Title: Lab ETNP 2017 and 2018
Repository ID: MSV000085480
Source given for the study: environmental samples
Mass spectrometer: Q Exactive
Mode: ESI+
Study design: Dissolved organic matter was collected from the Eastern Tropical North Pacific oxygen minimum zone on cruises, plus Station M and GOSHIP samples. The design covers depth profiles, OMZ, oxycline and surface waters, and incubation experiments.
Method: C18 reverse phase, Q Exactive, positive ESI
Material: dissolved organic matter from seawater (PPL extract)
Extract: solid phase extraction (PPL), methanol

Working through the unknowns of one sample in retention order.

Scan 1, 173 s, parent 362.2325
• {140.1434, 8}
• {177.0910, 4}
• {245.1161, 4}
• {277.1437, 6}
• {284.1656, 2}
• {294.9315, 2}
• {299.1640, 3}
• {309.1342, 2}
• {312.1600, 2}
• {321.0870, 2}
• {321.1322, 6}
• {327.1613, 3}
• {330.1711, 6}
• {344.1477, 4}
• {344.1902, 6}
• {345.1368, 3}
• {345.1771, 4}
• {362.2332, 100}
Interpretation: Best ion formula, uncertain: C21H32NO4+.

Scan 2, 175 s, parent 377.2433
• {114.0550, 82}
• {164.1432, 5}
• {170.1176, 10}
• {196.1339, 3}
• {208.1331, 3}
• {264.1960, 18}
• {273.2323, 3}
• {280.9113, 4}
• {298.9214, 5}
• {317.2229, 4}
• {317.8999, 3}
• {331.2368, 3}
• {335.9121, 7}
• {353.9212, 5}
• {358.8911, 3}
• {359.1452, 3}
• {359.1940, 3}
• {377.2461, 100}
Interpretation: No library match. Candidate ion formulas, none certain: C21H33N2O4+ (53% of fragment height). The first would be C21H32N2O4 as [M+H]+. Assuming C21H33N2O4+: fragment formulas: 317.2229 C19H29N2O2+, 264.1960 C16H26NO2+, 170.1176 C9H16NO2+, 164.1432 C11H18N+, 114.0550 C5H8NO2+.

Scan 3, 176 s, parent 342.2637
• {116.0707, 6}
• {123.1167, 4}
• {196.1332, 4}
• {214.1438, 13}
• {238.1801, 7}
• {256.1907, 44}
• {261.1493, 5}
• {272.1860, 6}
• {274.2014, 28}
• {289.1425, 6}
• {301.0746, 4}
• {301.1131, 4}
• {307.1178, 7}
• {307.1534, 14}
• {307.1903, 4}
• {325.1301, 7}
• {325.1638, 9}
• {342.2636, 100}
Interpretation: Best ion formula, uncertain: C19H36NO4+.
Assigned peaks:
  116.0707 C5H10NO2+
  123.1167 C9H15+
  196.1332 C11H18NO2+
  214.1438 C11H20NO3+
  238.1801 C14H24NO2+
  256.1907 C14H26NO3+ (loss of C5H10O)
  272.1860 C14H26NO4+ (loss of C5H10)
  274.2014 C14H28NO4+ (loss of C5H8)
  342.2636 precursor

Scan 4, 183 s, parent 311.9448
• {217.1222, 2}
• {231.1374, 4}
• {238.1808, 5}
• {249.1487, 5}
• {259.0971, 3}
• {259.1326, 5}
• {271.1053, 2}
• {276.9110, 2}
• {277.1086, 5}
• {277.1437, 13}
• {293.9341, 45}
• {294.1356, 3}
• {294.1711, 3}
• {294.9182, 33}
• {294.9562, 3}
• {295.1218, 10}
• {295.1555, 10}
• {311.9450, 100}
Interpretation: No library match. No formula scored well. Precursor loses NH3 to 294.9182, H2O to 293.9341.

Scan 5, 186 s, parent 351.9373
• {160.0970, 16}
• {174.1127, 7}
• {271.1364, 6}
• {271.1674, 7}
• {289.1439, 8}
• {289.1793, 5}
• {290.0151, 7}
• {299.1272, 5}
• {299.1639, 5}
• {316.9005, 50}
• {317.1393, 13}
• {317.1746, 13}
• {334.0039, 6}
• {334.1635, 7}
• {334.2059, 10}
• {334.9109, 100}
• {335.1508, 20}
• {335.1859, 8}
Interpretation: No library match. No formula scored well. Precursor loses NH3 to 334.9109, H2O + NH3 to 316.9005.

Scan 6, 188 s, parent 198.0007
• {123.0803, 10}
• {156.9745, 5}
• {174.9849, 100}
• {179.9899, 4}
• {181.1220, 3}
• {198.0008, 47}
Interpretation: Reads as metal adduct ion.

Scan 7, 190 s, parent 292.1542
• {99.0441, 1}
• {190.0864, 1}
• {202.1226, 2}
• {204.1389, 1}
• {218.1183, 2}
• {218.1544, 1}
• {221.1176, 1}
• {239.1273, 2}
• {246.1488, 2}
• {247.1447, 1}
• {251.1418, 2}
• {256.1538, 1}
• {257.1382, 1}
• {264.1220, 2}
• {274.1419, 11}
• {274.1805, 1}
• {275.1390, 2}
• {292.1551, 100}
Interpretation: Ion formula C16H22NO4+; adduct and structure open.

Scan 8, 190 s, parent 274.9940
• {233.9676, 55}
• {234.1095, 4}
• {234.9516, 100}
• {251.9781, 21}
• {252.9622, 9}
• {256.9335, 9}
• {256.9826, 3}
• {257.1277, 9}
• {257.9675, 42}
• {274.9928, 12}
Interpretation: Reads as inorganic or metal-containing ion.

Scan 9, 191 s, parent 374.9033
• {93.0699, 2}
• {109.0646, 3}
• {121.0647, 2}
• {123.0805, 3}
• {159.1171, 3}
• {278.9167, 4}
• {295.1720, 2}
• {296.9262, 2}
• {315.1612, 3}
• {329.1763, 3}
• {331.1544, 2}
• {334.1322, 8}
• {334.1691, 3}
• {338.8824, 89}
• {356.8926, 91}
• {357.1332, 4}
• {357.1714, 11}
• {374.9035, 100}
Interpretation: Reads as inorganic or metal-containing ion.

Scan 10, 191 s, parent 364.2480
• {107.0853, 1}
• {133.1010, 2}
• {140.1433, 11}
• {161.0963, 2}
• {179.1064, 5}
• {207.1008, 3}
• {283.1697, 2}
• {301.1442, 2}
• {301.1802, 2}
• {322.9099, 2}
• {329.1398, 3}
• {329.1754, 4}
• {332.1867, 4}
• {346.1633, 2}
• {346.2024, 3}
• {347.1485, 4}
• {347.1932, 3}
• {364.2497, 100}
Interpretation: Best ion formula, uncertain: C21H34NO4+.

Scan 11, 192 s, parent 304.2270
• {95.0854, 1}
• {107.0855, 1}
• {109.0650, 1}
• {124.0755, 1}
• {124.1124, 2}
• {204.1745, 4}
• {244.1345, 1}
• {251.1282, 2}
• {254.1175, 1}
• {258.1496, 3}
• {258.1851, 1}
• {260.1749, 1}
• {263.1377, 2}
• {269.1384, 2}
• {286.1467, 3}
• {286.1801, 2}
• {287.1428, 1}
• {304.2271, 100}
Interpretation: Best ion formula, uncertain: C19H30NO2+.

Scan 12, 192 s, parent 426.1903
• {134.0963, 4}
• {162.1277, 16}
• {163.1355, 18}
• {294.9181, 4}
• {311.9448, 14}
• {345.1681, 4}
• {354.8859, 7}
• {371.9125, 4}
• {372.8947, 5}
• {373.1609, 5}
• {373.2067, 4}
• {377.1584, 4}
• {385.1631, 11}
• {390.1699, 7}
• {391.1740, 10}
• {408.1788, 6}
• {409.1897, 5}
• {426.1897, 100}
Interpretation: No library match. No formula scored well. Precursor loses H2O to 408.1788, 2 H2O to 390.1699. Fragments with one fitting formula: 162.1277 C11H16N+, 134.0963 C9H12N+.

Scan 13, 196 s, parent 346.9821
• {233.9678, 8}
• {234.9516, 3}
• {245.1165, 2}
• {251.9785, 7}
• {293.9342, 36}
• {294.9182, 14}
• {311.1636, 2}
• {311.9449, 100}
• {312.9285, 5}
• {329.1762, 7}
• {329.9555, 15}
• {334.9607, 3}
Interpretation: Reads as inorganic or metal-containing ion.

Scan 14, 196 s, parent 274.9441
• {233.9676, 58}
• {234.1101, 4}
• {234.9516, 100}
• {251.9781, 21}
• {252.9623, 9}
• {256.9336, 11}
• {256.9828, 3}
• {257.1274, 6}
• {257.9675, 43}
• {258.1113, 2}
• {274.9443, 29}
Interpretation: Reads as inorganic or metal-containing ion.

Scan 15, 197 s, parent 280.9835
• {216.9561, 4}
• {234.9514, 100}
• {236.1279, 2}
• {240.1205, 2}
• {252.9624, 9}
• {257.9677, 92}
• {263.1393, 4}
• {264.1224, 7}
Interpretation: Reads as inorganic or metal-containing ion. A better scan would help confirm this.

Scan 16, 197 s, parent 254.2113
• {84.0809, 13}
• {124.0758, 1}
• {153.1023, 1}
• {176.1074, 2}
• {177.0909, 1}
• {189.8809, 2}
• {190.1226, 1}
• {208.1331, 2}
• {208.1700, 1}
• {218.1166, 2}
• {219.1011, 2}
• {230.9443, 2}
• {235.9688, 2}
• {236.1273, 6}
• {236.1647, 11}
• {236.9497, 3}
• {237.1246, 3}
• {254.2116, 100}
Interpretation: Ion formula C15H28NO2+; adduct and structure open.

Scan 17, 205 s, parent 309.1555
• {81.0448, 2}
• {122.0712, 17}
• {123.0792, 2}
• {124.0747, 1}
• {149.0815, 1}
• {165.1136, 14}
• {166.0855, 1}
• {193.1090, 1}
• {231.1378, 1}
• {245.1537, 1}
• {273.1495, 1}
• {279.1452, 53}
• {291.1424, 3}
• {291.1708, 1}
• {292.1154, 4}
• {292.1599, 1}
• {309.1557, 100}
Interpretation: Best ion formula, uncertain: C14H21N4O4+.
Assigned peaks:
  81.0448 C4H5N2+
  122.0712 C6H8N3+
  165.1136 C8H13N4+
  279.1452 C13H19N4O3+ (loss of CH2O)
  309.1557 precursor

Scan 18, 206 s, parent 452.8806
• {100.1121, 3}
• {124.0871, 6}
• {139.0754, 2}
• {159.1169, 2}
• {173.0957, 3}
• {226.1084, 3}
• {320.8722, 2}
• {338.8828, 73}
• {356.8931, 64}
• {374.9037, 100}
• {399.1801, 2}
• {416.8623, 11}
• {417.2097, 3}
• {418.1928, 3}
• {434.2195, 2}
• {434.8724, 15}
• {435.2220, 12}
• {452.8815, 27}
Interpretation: Reads as inorganic or metal-containing ion.

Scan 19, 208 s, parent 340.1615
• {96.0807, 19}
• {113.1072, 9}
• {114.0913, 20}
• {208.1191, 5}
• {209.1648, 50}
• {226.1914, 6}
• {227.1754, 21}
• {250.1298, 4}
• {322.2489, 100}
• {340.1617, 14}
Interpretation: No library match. No formula scored well. Fragments with one fitting formula: 114.0913 C6H12NO+, 113.1072 C6H13N2+, 96.0807 C6H10N+.

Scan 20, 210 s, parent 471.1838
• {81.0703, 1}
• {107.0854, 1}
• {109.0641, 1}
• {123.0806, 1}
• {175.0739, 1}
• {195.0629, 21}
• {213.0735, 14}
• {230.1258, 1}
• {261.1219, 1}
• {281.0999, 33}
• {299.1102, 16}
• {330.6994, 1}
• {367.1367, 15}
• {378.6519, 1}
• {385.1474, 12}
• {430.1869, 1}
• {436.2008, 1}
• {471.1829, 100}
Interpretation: [M+Na]+ of C20H32O11; a weak lead is CC(O)CC(=O)OC(C)CC(=O)OC(C)CC(=O)OC(C)CC(=O)OC(C)CC(=O)O or something close to it. Likely class: Carboxylic acids and derivatives.
Candidates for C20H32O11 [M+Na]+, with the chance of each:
  CC(O)CC(=O)OC(C)CC(=O)OC(C)CC(=O)OC(C)CC(=O)OC(C)CC(=O)O, p=0.46
  none of these, p=0.54
Assigned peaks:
  195.0629 C8H12NaO4+
  213.0735 C8H14NaO5+
  281.0999 C12H18NaO6+
  299.1102 C12H20NaO7+
  367.1367 C16H24NaO8+
  385.1474 C16H26NaO9+ (loss of C4H6O2)
  471.1829 precursor

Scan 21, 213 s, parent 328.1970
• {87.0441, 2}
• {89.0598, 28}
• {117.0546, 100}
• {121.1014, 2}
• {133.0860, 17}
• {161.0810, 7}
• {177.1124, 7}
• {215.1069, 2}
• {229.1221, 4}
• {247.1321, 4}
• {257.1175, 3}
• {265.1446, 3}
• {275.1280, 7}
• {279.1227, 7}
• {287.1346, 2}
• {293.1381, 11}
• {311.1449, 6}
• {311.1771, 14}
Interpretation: [M+NH4]+ of C13H26O8; a weak lead is COC(=O)COCCOCCOCCOCCOCCO or something close to it.
Candidates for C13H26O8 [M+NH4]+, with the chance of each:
  COC(=O)COCCOCCOCCOCCOCCO, p=0.23
  none of these, p=0.77
Assigned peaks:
  89.0598 C4H9O2+
  117.0546 C5H9O3+
  133.0860 C6H13O3+
  161.0810 C7H13O4+
  177.1124 C8H17O4+

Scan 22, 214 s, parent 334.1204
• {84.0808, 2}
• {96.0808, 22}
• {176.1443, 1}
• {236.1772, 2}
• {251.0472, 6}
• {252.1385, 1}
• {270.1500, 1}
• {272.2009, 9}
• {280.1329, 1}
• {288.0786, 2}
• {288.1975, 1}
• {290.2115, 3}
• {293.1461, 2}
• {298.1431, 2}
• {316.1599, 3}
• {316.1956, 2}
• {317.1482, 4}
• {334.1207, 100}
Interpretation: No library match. No formula scored well. Precursor loses HCl to 298.1431. Fragments with one fitting formula: 96.0808 C6H10N+, 84.0808 C5H10N+.

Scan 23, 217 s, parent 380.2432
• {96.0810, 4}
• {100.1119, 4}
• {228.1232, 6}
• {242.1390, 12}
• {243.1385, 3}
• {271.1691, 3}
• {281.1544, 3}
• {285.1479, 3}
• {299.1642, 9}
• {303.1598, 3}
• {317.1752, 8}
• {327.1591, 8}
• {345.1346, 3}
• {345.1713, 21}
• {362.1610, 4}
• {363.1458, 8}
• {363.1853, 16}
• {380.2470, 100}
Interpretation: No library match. No formula scored well. Fragments with one fitting formula: 100.1119 C6H14N+, 96.0810 C6H10N+.

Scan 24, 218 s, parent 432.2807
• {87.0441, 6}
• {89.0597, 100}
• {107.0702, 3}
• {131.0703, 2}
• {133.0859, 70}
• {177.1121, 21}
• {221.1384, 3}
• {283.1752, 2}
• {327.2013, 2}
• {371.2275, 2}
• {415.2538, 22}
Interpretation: [M+NH4]+ of C18H38O10, probably Nonaethylene glycol, OCCOCCOCCOCCOCCOCCOCCOCCOCCO. Likely class: Organooxygen compounds.
Candidates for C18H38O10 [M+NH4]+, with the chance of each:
  Nonaethylene glycol, OCCOCCOCCOCCOCCOCCOCCOCCOCCO, p=0.88
  none of these, p=0.12
Assigned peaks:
  87.0441 C4H7O2+
  89.0597 C4H9O2+
  133.0859 C6H13O3+
  177.1121 C8H17O4+
  415.2538 C18H39O10+ (loss of NH3)

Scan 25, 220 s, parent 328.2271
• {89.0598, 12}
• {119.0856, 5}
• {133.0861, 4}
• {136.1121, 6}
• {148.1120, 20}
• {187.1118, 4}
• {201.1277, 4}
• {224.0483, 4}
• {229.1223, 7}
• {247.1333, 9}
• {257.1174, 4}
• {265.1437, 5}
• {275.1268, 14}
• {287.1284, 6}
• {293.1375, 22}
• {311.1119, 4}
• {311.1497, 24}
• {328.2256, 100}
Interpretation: Best ion formula, uncertain: C21H30NO2+. This spectrum alone may not be enough to confirm it.
